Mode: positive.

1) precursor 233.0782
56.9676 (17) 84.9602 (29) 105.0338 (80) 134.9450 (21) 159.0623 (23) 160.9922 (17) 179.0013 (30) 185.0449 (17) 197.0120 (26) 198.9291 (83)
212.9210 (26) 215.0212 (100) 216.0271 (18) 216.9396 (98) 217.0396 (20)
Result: Ion formula C11H14NaO4+; adduct and structure open. This ion alone may not settle the call. Much of the strong signal is not assigned to this ion. Eluted at 1.8 min.

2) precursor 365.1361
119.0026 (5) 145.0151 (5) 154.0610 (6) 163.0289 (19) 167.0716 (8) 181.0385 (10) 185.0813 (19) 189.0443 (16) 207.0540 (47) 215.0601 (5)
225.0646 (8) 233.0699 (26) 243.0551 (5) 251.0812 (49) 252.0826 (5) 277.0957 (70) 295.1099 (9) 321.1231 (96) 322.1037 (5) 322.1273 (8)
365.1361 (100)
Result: Likely metal adduct ion. Estimated probability 0.57. Eluted at 2.0 min.

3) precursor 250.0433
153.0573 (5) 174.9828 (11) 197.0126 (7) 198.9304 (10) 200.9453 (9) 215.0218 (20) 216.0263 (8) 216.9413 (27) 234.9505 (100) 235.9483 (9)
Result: Likely inorganic or metal-containing ion. Estimated probability 0.80. Eluted at 2.1 min.

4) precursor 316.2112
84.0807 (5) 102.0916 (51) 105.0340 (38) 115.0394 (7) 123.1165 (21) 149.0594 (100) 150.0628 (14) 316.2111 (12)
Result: Best ion formula, uncertain: C16H30NO5+. A better scan would help confirm this. Estimated probability 0.83. Eluted at 2.2 min.
Annotated peaks: 84.0807: C5H10N+; 102.0916: C5H12NO+; 105.0340: C7H5O+; 115.0394: C5H7O3+; 123.1165: C9H15+; 149.0594: C9H9O2+; 316.2111: C16H30NO5+ precursor

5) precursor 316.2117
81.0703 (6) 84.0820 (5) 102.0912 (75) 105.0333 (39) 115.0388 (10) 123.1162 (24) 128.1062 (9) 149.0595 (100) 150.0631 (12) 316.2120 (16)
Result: C16H30NO5+; most likely C16H29NO5 as [M+H]+. No structure assigned. Class: Fatty Acyls. Estimated probability 0.89. Eluted at 2.2 min.
Annotated peaks: 81.0703: C6H9+; 84.0820: C5H10N+; 102.0912: C5H12NO+; 105.0333: C7H5O+; 115.0388: C5H7O3+; 123.1162: C9H15+; 128.1062: C7H14NO+; 149.0595: C9H9O2+; 316.2120: C16H30NO5+ precursor
Structure candidates for C16H29NO5 [M+H]+, most likely first: 0.21 COC(=O)CCC(=O)OCCN1C(C)(C)CC(O)CC1(C)C; 0.06 COC(=O)CCC(=O)OC1CC(C)(C)N(CCO)C(C)(C)C1 (in silico); 0.73 not listed

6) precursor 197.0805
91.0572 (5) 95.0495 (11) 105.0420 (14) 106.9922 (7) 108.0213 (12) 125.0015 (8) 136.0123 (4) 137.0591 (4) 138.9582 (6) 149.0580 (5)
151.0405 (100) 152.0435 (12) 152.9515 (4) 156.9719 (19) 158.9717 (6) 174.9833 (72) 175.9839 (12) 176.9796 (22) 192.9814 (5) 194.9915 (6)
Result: Best ion formula, uncertain: C10H13O4+. Much of the strong signal is not assigned to this ion. Eluted at 2.3 min.

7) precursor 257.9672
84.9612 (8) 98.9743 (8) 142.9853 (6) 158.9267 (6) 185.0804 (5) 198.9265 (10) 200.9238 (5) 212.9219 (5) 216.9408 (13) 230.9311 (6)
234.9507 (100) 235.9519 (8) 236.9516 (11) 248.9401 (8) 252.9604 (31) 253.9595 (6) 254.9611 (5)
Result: Likely inorganic or metal-containing ion. Estimated probability 0.80. Eluted at 2.3 min.

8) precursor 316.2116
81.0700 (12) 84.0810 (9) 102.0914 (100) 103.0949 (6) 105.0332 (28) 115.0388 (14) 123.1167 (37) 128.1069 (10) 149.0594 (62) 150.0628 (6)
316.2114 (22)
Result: C16H30NO5+; most likely C16H29NO5 as [M+H]+. No structure assigned. Class: Fatty Acyls. Estimated probability 0.89. Eluted at 2.3 min.
Annotated peaks: 81.0700: C6H9+; 84.0810: C5H10N+; 102.0914: C5H12NO+; 105.0332: C7H5O+; 115.0388: C5H7O3+; 123.1167: C9H15+; 128.1069: C7H14NO+; 149.0594: C9H9O2+; 316.2114: C16H30NO5+ precursor
Structure candidates for C16H29NO5 [M+H]+, most likely first: 0.21 COC(=O)CCC(=O)OCCN1C(C)(C)CC(O)CC1(C)C; 0.06 COC(=O)CCC(=O)OC1CC(C)(C)N(CCO)C(C)(C)C1 (in silico); 0.73 not listed

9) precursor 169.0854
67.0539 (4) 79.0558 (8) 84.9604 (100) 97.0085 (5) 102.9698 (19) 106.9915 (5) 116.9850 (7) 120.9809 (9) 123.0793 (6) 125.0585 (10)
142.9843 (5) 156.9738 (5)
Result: Best ion formula, uncertain: C9H13O3+. Much of the strong signal is not assigned to this ion. Eluted at 2.4 min.

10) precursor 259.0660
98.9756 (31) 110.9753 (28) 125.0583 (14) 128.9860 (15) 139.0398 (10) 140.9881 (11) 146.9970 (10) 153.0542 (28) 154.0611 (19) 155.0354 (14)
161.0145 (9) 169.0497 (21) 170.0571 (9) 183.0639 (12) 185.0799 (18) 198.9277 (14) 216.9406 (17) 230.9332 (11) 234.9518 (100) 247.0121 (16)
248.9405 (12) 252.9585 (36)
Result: Reads as calcium adduct ion (CaC8H17N3O2S+). Estimated probability 0.54. Eluted at 2.5 min.

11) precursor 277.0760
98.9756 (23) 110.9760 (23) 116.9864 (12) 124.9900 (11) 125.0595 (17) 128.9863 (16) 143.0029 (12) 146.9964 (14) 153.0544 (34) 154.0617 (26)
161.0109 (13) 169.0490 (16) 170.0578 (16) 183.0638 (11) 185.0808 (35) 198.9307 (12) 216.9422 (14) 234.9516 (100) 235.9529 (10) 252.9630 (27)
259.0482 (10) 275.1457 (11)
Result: C12H13N4O2S+; most likely C12H12N4O2S as [M+H]+. No structure assigned. Class: Benzene and substituted derivatives. A better scan would help confirm this. Estimated probability 0.79. Eluted at 2.5 min.
Annotated peaks: 125.0595: C7H9O2+; 154.0617: C6H8N3O2+; 185.0808: C10H9N4+

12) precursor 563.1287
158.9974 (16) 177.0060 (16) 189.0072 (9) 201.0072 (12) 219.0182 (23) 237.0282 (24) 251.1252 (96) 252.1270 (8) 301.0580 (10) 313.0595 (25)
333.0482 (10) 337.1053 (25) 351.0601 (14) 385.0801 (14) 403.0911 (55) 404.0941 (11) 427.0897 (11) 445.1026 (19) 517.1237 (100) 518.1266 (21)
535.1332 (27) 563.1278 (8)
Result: Neutral losses: CO to 535.1332, CH2O2 to 517.1237. Ranked ion formulas (unconfirmed): C28H23N2O11+ (score 0.17, explains 96%). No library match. Eluted at 2.5 min.

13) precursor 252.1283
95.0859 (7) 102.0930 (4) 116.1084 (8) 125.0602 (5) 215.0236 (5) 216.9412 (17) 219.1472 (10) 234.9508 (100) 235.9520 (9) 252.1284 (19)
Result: Likely inorganic or metal-containing ion. Estimated probability 0.80. Eluted at 2.5 min.

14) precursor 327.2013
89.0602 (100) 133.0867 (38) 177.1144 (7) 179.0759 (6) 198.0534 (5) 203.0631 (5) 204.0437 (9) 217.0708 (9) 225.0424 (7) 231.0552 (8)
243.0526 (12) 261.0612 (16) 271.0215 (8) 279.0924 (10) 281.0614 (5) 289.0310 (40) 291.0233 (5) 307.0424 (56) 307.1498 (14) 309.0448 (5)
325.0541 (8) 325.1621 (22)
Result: Likely heptaethylene glycol, OCCOCCOCCOCCOCCOCCOCCO (C14H30O8, [M+H]+). Much of the strong signal is not assigned to this ion. Eluted at 2.6 min.

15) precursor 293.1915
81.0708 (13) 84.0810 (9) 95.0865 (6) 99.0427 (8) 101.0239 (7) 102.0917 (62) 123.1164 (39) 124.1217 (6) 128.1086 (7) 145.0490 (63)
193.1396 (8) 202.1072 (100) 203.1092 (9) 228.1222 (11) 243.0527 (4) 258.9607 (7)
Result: By mass alone: 95.0865 C7H11+, 84.0810 C5H10N+, 81.0708 C6H9+. No confident formula. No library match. Eluted at 2.6 min.

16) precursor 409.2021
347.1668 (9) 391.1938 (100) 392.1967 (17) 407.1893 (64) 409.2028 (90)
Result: Neutral losses: H2O to 391.1938. Ranked ion formulas (unconfirmed): C25H29O5+ (score 0.87, explains 74%). Assuming C25H29O5+: peaks explained: 391.1938 C25H27O4+, 347.1668 C23H23O3+. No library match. Eluted at 2.7 min.

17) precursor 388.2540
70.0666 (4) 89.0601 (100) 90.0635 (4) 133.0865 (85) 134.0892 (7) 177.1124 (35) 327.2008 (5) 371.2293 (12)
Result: Likely Octaethylene glycol, OCCOCCOCCOCCOCCOCCOCCOCCO (C16H34O9, [M+NH4]+). Class: Organooxygen compounds. Estimated probability 0.88. Eluted at 2.8 min.
Annotated peaks: 89.0601: C4H9O2+; 133.0865: C6H13O3+; 177.1124: C8H17O4+; 327.2008: C14H31O8+; 371.2293: C16H35O9+
Structure candidates for C16H34O9 [M+NH4]+, most likely first: 0.88 Octaethylene glycol, OCCOCCOCCOCCOCCOCCOCCOCCO; 0.12 not listed

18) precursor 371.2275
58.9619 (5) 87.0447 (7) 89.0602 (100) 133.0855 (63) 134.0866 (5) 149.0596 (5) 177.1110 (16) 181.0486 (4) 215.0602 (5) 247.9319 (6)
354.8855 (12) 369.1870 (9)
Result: Likely Octaethylene glycol, OCCOCCOCCOCCOCCOCCOCCOCCO (C16H34O9, [M+H]+). Class: Organooxygen compounds. Estimated probability 0.88. Eluted at 2.8 min.
Annotated peaks: 87.0447: C4H7O2+; 89.0602: C4H9O2+; 133.0855: C6H13O3+; 149.0596: C9H9O2+; 177.1110: C8H17O4+; 181.0486: C9H9O4+
Structure candidates for C16H34O9 [M+H]+, most likely first: 0.88 Octaethylene glycol, OCCOCCOCCOCCOCCOCCOCCOCCO; 0.12 not listed

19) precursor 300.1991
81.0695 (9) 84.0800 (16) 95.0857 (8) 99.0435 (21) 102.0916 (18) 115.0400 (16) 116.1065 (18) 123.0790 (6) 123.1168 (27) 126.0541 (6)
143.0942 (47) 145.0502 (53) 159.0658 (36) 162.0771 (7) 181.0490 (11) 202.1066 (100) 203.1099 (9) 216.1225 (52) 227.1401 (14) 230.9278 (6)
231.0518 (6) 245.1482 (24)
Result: Best ion formula, uncertain: C12H30NO7+. This spectrum alone may not be enough to confirm it. Estimated probability 0.55. Eluted at 2.9 min.
Annotated peaks: 81.0695: C6H9+; 95.0857: C7H11+; 99.0435: C5H7O2+; 115.0400: C5H7O3+; 123.0790: C8H11O+; 123.1168: C9H15+; 145.0502: C6H9O4+; 159.0658: C7H11O4+; 162.0771: C6H12NO4+; 202.1066: C9H16NO4+; 216.1225: C10H18NO4+

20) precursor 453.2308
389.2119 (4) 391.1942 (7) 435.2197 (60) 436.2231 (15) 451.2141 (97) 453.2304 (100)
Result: Neutral losses: H2O to 435.2197. Ranked ion formulas (unconfirmed): C27H33O6+ (score 0.76, explains 88%); C25H30FN4O3+ (score 0.18, explains 91%). Assuming C27H33O6+: fragments: 435.2197 C27H31O5+, 391.1942 C25H27O4+, 389.2119 C26H29O3+. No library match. Eluted at 2.9 min.

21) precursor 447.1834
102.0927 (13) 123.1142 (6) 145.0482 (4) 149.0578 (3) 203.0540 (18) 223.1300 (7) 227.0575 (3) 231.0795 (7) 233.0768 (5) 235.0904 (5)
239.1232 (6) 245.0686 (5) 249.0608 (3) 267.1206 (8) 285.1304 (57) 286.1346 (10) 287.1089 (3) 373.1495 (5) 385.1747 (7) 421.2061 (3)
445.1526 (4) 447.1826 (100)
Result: Neutral losses: C6H10O5 to 285.1304, C6H12O6 to 267.1206. No confident formula. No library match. Eluted at 2.9 min.

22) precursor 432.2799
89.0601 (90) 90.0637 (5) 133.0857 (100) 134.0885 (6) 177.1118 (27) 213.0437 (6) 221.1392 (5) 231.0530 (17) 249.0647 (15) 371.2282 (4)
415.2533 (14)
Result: Likely Nonaethylene glycol, OCCOCCOCCOCCOCCOCCOCCOCCOCCO (C18H38O10, [M+NH4]+). Class: Organooxygen compounds. Estimated probability 0.85. Eluted at 3.0 min.
Annotated peaks: 89.0601: C4H9O2+; 133.0857: C6H13O3+; 177.1118: C8H17O4+; 221.1392: C10H21O5+; 371.2282: C16H35O9+; 415.2533: C18H39O10+
Structure candidates for C18H38O10 [M+NH4]+, most likely first: 0.85 Nonaethylene glycol, OCCOCCOCCOCCOCCOCCOCCOCCOCCO; 0.15 not listed

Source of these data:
Acquired on: impact
Method: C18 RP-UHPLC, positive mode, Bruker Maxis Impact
Run type: blank
Dataset: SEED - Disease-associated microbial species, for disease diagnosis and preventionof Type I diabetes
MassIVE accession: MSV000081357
